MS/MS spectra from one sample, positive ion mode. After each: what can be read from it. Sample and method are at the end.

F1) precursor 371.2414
371.2399 <999>[C20H35O6+ precursor] 255.2326 <151>[C16H31O2+] 283.2646 <49>[C18H35O2+ (loss of C2O4)] 159.1159 <42>[C12H15+]
ID: Tentative composition C20H35O6+. A better scan would help confirm this. Estimated probability 0.68. Eluted at 6.8 min.

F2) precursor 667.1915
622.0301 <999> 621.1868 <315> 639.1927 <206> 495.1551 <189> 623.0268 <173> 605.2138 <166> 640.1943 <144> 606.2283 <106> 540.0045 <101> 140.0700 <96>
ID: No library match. No confident formula. Neutral losses: CO to 639.1927, CH2O2 to 621.1868. Eluted at 3.7 min.

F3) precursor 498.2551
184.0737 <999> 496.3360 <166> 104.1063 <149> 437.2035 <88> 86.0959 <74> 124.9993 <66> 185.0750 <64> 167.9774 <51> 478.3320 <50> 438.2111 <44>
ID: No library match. No confident formula. Low-mass fragments fit 104.1063 C5H14NO+, 86.0959 C5H12N+. Eluted at 7.0 min.

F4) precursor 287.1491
167.0703 <999>[C9H11O3+] 107.0483 <296>[C7H7O+] 163.0753 <244> 135.0790 <163>[C9H11O+] 168.0739 <105> 195.1017 <82>[C11H15O3+ (loss of C3H8O3)] 154.0616 <80> 131.0479 <65>[C9H7O+] 152.0461 <56> 109.0653 <55>[C7H9O+]
ID: Tentatively COc1cc(CCCO)cc(OC)c1OC(CO)CO (C14H22O6, [M+H]+). Likely class: Benzene and substituted derivatives. Estimated probability 0.64. Eluted at 3.4 min.
Possible structures for C14H22O6 [M+H]+ (probability): COc1cc(CCCO)cc(OC)c1OC(CO)CO, p=0.64; none of these, p=0.36

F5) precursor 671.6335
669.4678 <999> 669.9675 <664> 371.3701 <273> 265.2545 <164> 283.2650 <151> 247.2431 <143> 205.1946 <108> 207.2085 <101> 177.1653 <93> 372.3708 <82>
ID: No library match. No confident formula. Eluted at 10.7 min.

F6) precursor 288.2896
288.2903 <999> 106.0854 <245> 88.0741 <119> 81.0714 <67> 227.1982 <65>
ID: Tentative composition C17H38NO2+. A better scan would help confirm this. Eluted at 6.0 min.

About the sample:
Species: Homo sapiens
Mass spectrometer: maXis
Preparation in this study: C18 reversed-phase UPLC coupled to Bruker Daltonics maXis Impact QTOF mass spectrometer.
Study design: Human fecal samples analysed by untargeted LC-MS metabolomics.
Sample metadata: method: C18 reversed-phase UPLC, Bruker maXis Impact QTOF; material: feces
Title: ONR - Human- QTOF
Accession: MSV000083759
